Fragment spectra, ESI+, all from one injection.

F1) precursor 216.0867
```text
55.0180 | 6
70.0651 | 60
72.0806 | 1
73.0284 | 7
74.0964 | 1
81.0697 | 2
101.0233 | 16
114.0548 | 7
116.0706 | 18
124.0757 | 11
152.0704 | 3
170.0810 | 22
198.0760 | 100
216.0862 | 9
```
[M+H]+ of C9H13NO5, probably Succinyl-L-proline, O=C(O)CCC(=O)N1CCCC1C(=O)O. Class: Carboxylic acids and derivatives. RT 2.6 min.
Candidates for C9H13NO5 [M+H]+, with the chance of each: Succinyl-L-proline, O=C(O)CCC(=O)N1CCCC1C(=O)O, p=0.78 | not listed, p=0.22
Peak assignments: 216.0862 = C9H14NO5+ precursor | 198.0760 = C9H12NO4+ | 170.0810 = C8H12NO3+ | 124.0757 = C7H10NO+ | 116.0706 = C5H10NO2+ (*N1CCCC1C(=O)O) | 114.0548 = C5H8NO2+ (*N1CCCC1C(=O)O) | 101.0233 = C4H5O3+ (*C(=O)CCC(=O)O) | 73.0284 = C3H5O2+ | 70.0651 = C4H8N+ pyrrolinium (proline/pyrrolidine immonium) | 55.0180 = C3H3O+

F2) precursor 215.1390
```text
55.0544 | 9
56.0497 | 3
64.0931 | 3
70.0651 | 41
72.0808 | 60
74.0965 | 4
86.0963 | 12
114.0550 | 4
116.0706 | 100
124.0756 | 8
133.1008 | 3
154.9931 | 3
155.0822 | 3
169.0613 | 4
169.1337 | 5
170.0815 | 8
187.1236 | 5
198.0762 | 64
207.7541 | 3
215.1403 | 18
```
Ion C10H19N2O3+, likely [M+H]+ of C10H18N2O3; structure open. Class: Carboxylic acids and derivatives. RT 2.1 min.
Candidates for C10H18N2O3 [M+H]+, with the chance of each: Valylproline, CC(C)C(N)C(=O)N1CCCC1C(=O)O, p=0.26 | not listed, p=0.74
Peak assignments: 215.1403 = C10H19N2O3+ precursor | 170.0815 = C8H12NO3+ | 169.1337 = C9H17N2O+ | 124.0756 = C7H10NO+ | 116.0706 = C5H10NO2+ | 114.0550 = C5H8NO2+ | 86.0963 = C5H12N+ | 74.0965 = C4H12N+ | 72.0808 = C4H10N+ | 70.0651 = C4H8N+ | 55.0544 = C4H7+

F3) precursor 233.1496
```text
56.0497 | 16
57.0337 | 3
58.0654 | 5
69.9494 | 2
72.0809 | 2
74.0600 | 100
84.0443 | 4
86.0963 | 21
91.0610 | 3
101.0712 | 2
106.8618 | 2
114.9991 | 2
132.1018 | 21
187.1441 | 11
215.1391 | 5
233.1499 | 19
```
Ion C10H21N2O4+, likely [M+H]+ of C10H20N2O4; structure open. Class: Carboxylic acids and derivatives. RT 2.4 min.
Candidates for C10H20N2O4 [M+H]+, with the chance of each: Threonylleucine, CC(C)CC(NC(=O)C(N)C(C)O)C(=O)O, p=0.30 | Thr-Ile, CCC(C)C(NC(=O)C(N)C(C)O)C(=O)O, p=0.10 | not listed, p=0.60
Peak assignments: 233.1499 = C10H21N2O4+ precursor | 215.1391 = C10H19N2O3+ | 187.1441 = C9H19N2O2+ | 132.1018 = C6H14NO2+ | 86.0963 = C5H12N+ | 74.0600 = C3H8NO+ | 58.0654 = C3H8N+ | 56.0497 = C3H6N+

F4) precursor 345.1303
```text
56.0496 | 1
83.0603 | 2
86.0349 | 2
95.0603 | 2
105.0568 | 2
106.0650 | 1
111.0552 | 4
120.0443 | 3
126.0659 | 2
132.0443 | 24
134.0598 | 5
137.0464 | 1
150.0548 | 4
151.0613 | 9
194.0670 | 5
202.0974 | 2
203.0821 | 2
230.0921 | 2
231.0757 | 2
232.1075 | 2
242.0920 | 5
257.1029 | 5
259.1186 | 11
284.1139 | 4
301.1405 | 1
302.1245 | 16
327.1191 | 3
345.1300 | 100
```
Best ion formula, uncertain: C15H17N6O4+. May be an in-source fragment. RT 2.7 min.
Peak assignments: 345.1300 = C15H17N6O4+ precursor | 327.1191 = C15H15N6O3+ | 302.1245 = C14H16N5O3+ | 301.1405 = C14H17N6O2+ | 284.1139 = C14H14N5O2+ | 259.1186 = C13H15N4O2+ | 257.1029 = C13H13N4O2+ | 242.0920 = C13H12N3O2+ | 232.1075 = C12H14N3O2+ | 231.0757 = C12H11N2O3+ | 230.0921 = C12H12N3O2+ | 203.0821 = C11H11N2O2+ | 202.0974 = C11H12N3O+ | 194.0670 = C7H8N5O2+ | 151.0613 = C6H7N4O+ | 150.0548 = C8H8NO2+ | 137.0464 = C5H5N4O+ | 134.0598 = C8H8NO+ | 132.0443 = C8H6NO+ | 126.0659 = C5H8N3O+ | 120.0443 = C7H6NO+ | 111.0552 = C5H7N2O+ | 106.0650 = C7H8N+ | 95.0603 = C5H7N2+ | 83.0603 = C4H7N2+

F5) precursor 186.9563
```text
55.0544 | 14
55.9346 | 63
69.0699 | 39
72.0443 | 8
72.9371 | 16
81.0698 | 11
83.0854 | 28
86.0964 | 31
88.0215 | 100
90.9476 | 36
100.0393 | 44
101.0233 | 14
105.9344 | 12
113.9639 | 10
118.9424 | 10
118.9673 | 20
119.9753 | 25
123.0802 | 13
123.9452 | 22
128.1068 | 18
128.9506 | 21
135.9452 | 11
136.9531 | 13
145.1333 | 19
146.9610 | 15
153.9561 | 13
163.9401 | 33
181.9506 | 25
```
Reads as inorganic or metal-containing ion. RT 2.7 min.

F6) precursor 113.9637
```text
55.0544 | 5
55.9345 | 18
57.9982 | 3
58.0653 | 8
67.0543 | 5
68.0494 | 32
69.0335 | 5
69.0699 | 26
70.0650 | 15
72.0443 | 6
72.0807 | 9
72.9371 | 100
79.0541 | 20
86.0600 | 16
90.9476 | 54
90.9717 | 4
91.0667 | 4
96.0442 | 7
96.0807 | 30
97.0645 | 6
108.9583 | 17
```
Probably not a sample metabolite as such: iron adduct ion, FeC2H4NO+. RT 2.7 min.

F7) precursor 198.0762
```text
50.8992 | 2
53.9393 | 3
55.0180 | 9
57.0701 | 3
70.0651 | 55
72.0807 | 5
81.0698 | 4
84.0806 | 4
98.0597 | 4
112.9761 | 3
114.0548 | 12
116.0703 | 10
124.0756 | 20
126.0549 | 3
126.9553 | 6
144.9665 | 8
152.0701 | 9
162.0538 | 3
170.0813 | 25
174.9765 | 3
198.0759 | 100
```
[M+H-H2O]+ of C9H13NO5, probably Succinyl-L-proline, O=C(O)CCC(=O)N1CCCC1C(=O)O. Class: Carboxylic acids and derivatives. RT 2.3 min.
Candidates for C9H13NO5 [M+H-H2O]+, with the chance of each: Succinyl-L-proline, O=C(O)CCC(=O)N1CCCC1C(=O)O, p=0.78 | not listed, p=0.22
Peak assignments: 198.0759 = C9H12NO4+ precursor | 170.0813 = C8H12NO3+ | 152.0701 = C8H10NO2+ | 126.0549 = C6H8NO2+ | 124.0756 = C7H10NO+ | 116.0703 = C5H10NO2+ (*N1CCCC1C(=O)O) | 114.0548 = C5H8NO2+ (*N1CCCC1C(=O)O) | 98.0597 = C5H8NO+ | 84.0806 = C5H10N+ | 81.0698 = C6H9+ | 70.0651 = C4H8N+ pyrrolinium (proline/pyrrolidine immonium) | 57.0701 = C4H9+ | 55.0180 = C3H3O+

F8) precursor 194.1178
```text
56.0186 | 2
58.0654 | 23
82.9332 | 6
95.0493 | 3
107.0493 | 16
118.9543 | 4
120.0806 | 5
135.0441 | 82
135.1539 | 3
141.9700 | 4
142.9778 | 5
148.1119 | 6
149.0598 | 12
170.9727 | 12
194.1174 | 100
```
[M]+ of C11H16NO2; best candidate, uncertain: (4-carboxyphenyl)methyl-trimethylazanium, C[N+](C)(C)Cc1ccc(C(=O)O)cc1. RT 2.0 min.
Candidates for C11H16NO2 [M]+, with the chance of each: (4-carboxyphenyl)methyl-trimethylazanium, C[N+](C)(C)Cc1ccc(C(=O)O)cc1, p=0.54 | (3-carboxyphenyl)methyl-trimethylazanium, C[N+](C)(C)Cc1cccc(C(=O)O)c1, p=0.06 | not listed, p=0.40
Peak assignments: 194.1174 = C11H16NO2+ precursor | 149.0598 = C9H9O2+ | 148.1119 = C10H14N+ | 135.0441 = C8H7O2+ | 120.0806 = C8H10N+ | 107.0493 = C7H7O+ | 58.0654 = C3H8N+

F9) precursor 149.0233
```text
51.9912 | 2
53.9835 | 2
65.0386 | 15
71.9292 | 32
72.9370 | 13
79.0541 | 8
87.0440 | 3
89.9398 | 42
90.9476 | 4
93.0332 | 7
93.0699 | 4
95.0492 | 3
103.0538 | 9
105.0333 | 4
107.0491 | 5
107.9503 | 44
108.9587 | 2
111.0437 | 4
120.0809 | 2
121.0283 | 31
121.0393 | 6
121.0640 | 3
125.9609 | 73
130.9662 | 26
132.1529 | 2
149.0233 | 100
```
Reads as inorganic or metal-containing ion. RT 2.2 min.

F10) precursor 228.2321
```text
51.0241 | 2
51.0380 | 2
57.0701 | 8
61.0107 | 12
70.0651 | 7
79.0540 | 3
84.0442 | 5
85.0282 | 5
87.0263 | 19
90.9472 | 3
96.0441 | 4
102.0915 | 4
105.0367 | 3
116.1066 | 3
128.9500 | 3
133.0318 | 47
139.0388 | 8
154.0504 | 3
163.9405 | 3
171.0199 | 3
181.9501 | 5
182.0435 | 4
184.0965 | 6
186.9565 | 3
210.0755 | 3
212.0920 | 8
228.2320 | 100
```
Reads as inorganic or metal-containing ion. A better scan would help confirm this. RT 2.2 min.

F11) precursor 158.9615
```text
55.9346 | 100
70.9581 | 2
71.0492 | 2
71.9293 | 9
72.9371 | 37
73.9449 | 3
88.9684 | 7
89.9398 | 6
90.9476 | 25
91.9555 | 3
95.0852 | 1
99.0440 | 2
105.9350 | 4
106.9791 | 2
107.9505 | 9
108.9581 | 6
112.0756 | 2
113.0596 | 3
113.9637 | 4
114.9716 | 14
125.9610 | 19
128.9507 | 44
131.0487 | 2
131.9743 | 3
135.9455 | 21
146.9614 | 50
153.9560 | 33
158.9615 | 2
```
Reads as inorganic or metal-containing ion. RT 2.3 min.

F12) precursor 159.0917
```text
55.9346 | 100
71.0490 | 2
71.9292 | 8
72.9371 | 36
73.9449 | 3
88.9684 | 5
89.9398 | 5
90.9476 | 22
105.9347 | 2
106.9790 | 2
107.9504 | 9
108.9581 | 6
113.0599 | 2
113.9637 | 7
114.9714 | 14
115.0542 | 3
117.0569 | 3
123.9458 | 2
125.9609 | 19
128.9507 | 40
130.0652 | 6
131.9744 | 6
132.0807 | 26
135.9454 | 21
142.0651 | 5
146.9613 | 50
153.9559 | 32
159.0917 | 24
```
Reads as inorganic or metal-containing ion. RT 2.7 min.

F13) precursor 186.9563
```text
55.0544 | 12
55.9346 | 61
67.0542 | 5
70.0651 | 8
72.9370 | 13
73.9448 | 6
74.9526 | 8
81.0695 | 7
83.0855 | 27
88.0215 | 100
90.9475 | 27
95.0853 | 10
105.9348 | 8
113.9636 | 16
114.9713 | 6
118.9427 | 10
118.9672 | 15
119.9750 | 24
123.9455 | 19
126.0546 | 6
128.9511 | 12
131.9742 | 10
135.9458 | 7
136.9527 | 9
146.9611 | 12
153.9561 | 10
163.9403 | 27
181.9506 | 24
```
Reads as inorganic or metal-containing ion. RT 2.2 min.

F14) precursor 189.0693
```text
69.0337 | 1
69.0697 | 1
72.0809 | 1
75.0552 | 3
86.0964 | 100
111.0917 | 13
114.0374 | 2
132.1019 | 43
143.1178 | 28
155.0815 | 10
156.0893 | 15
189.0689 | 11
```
Fragments with one fitting formula: 155.0815 C7H11N2O2+, 111.0917 C6H11N2+, 86.0964 C5H12N+. Formula: undetermined. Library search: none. RT 2.0 min.

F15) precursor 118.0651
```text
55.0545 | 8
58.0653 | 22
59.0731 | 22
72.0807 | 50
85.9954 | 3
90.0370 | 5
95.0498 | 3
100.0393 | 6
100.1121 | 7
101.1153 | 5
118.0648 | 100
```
Ion formula C8H8N+; adduct and structure open. RT 2.7 min.

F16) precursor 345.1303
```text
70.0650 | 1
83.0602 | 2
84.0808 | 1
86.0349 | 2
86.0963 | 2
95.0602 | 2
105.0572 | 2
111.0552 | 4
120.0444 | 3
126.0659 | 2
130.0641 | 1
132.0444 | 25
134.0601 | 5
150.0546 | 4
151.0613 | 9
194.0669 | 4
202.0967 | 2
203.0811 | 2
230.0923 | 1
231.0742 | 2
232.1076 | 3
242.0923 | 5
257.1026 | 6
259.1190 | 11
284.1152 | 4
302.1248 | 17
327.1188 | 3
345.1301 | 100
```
Best ion formula, uncertain: C15H17N6O4+. May be an in-source fragment. RT 2.2 min.
Peak assignments: 345.1301 = C15H17N6O4+ precursor | 327.1188 = C15H15N6O3+ | 302.1248 = C14H16N5O3+ | 259.1190 = C13H15N4O2+ | 257.1026 = C13H13N4O2+ | 242.0923 = C13H12N3O2+ | 232.1076 = C12H14N3O2+ | 230.0923 = C12H12N3O2+ | 203.0811 = C11H11N2O2+ | 202.0967 = C11H12N3O+ | 194.0669 = C7H8N5O2+ | 151.0613 = C6H7N4O+ | 150.0546 = C8H8NO2+ | 134.0601 = C8H8NO+ | 132.0444 = C8H6NO+ | 130.0641 = C9H8N+ | 126.0659 = C5H8N3O+ | 120.0444 = C7H6NO+ | 111.0552 = C5H7N2O+ | 95.0602 = C5H7N2+ | 86.0963 = C5H12N+ | 84.0808 = C5H10N+ | 83.0602 = C4H7N2+ | 70.0650 = C4H8N+

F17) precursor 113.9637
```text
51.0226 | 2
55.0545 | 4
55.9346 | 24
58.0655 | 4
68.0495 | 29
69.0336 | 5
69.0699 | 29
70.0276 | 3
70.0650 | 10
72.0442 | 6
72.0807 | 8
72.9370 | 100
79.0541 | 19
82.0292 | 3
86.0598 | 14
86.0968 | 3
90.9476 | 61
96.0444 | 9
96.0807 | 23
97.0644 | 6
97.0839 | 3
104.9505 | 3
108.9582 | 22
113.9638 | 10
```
Probably not a sample metabolite as such: iron adduct ion, FeC2H4NO+. RT 2.3 min.

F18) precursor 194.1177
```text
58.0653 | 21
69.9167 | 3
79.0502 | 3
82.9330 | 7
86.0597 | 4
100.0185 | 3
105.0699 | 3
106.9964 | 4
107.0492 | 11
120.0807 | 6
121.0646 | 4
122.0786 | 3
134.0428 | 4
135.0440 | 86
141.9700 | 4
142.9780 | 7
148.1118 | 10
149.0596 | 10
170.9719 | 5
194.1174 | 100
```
[M]+ of C11H16NO2; best candidate, uncertain: (4-carboxyphenyl)methyl-trimethylazanium, C[N+](C)(C)Cc1ccc(C(=O)O)cc1. RT 2.5 min.
Candidates for C11H16NO2 [M]+, with the chance of each: (4-carboxyphenyl)methyl-trimethylazanium, C[N+](C)(C)Cc1ccc(C(=O)O)cc1, p=0.53 | (3-carboxyphenyl)methyl-trimethylazanium, C[N+](C)(C)Cc1cccc(C(=O)O)c1, p=0.06 | not listed, p=0.41
Peak assignments: 194.1174 = C11H16NO2+ precursor | 149.0596 = C9H9O2+ | 148.1118 = C10H14N+ | 135.0440 = C8H7O2+ | 121.0646 = C8H9O+ | 120.0807 = C8H10N+ | 107.0492 = C7H7O+ | 86.0597 = C4H8NO+ | 58.0653 = C3H8N+

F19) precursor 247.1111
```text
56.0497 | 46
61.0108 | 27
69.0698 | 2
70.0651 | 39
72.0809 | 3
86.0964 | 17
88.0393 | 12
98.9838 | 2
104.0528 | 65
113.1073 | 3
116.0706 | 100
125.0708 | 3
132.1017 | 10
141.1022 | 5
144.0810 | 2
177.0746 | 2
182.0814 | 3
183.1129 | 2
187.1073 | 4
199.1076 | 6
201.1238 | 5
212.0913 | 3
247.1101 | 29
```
Likely Methionylproline, CSCCC(N)C(=O)N1CCCC1C(=O)O or a close isomer (C10H18N2O3S, [M+H]+). Class: Carboxylic acids and derivatives. RT 2.3 min.
Candidates for C10H18N2O3S [M+H]+, with the chance of each: Methionylproline, CSCCC(N)C(=O)N1CCCC1C(=O)O, p=0.76 | not listed, p=0.24
Peak assignments: 247.1101 = C10H19N2O3S+ precursor | 201.1238 = C9H17N2O3+ | 199.1076 = C9H15N2O3+ | 141.1022 = C7H13N2O+ | 132.1017 = C6H14NO2+ | 116.0706 = C5H10NO2+ | 104.0528 = C4H10NS+ | 88.0393 = C3H6NO2+ | 86.0964 = C5H12N+ | 70.0651 = C4H8N+ | 61.0108 = C2H5S+ | 56.0497 = C3H6N+

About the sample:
Source: Mus musculus
Acquired on: Q Exactive
Genotype: wild type
Material: feces
Extract: 70% methanol
Project: BAAT knockout mouse metabolome
Accession: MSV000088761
